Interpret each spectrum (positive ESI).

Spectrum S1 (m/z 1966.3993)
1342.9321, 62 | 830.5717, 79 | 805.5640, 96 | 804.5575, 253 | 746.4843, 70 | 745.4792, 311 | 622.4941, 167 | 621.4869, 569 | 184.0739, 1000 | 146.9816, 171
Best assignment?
Reads as multiply charged ion. This ion alone may not settle the call. It comes off at 9.0 min. Energy setting: 27.5.

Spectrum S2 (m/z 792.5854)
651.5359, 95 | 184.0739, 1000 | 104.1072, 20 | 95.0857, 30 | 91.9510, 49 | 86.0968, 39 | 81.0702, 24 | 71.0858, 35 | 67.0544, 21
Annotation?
C46H83NO7P+; most likely C46H82NO7P as [M+H]+. No structure assigned. It comes off at 10.7 min. Energy setting: 27.5.
Peak formulas, by exact mass: 184.0739 = C5H15NO4P+

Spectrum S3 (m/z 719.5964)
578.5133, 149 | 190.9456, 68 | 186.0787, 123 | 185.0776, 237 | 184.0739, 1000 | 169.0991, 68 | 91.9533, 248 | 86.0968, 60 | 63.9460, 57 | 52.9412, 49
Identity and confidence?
Likely the lipid SM 35:1;O2 (C40H81N2O6P, [M+H]+). What was isolated is the M+2 isotope of that ion. It comes off at 9.6 min. Energy setting: 27.5.

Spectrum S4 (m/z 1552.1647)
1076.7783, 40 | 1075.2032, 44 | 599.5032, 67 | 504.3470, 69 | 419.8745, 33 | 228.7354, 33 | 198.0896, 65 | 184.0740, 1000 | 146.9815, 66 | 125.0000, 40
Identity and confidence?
Tentatively CCCCCCCCCCCCCC(=O)NC(COCCC(CCCCCCC)OC(=O)CCCCCCCCCCC)COP(=O)(O)OCCNC(=O)NCCOP(=O)(O)OCC(COCCC(CCCCCCC)OC(=O)CCCCCCCCCCC)NC(=O)CCCCCCCCCCCCC or a related isomer (C83H164N4O17P2, [M+H]+). A better scan would help confirm this. It comes off at 10.5 min. Energy setting: 27.5.
Candidates for C83H164N4O17P2 [M+H]+, with the chance of each: CCCCCCCCCCCCCC(=O)NC(COCCC(CCCCCCC)OC(=O)CCCCCCCCCCC)COP(=O)(O)OCCNC(=O)NCCOP(=O)(O)OCC(COCCC(CCCCCCC)OC(=O)CCCCCCCCCCC)NC(=O)CCCCCCCCCCCCC, p=54% | something else, p=46%
Peak formulas, by exact mass: 184.0740 = C5H15NO4P+ | 198.0896 = C6H17NO4P+

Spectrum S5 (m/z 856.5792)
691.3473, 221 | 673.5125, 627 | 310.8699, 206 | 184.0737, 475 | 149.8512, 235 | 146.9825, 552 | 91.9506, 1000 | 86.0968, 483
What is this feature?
Best ion formula, uncertain: C48H84NNaO8P+. A better scan would help confirm this. It comes off at 9.6 min. Energy setting: 27.5.
Peak formulas, by exact mass: 86.0968 = C5H12N+ | 146.9825 = C2H5NaO4P+

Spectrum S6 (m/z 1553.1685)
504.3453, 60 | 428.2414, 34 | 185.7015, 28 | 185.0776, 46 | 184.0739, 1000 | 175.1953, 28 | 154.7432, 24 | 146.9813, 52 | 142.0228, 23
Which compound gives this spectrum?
Tentatively CCCCCCCCCCCCCC(=O)NC(COCCC(CCCCCCC)OC(=O)CCCCCCCCCCC)COP(=O)(O)OCCNC(=O)NCCOP(=O)(O)OCC(COCCC(CCCCCCC)OC(=O)CCCCCCCCCCC)NC(=O)CCCCCCCCCCCCC or a related isomer (C83H164N4O17P2, [M+H]+). What was isolated is the M+1 isotope of that ion. It comes off at 10.5 min. Energy setting: 27.5.

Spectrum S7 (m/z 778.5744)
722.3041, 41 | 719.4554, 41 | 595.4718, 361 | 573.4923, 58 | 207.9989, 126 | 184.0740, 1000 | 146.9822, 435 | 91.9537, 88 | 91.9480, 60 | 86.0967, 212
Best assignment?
Best ion formula, uncertain: C45H81NO7P+. The spectrum may be mixed. It comes off at 8.7 min. Energy setting: 27.5.
Peak formulas, by exact mass: 86.0967 = C5H12N+ | 184.0740 = C5H15NO4P+ | 573.4923 = C37H65O4+

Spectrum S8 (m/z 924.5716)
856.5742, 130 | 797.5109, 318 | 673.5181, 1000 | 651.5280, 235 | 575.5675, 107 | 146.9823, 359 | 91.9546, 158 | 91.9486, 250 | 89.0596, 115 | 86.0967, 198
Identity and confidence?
Fragments with one fitting formula: 89.0596 C4H9O2+, 86.0967 C5H12N+. Commonly read as 86.0967 (leucine or isoleucine immonium), though other structures fit. It comes off at 9.9 min. Energy setting: 27.5.

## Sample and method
Organism or sample type: Mus musculus
Acquired on: Thermo Q Exactive Orbitrap
Study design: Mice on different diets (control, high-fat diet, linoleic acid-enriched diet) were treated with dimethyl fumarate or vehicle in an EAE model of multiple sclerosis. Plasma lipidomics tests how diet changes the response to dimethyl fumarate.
Material: blood plasma
Treatment: vehicle
Medium: high-fat diet
Sample: diet: HFD; sample source: Plasma
Title: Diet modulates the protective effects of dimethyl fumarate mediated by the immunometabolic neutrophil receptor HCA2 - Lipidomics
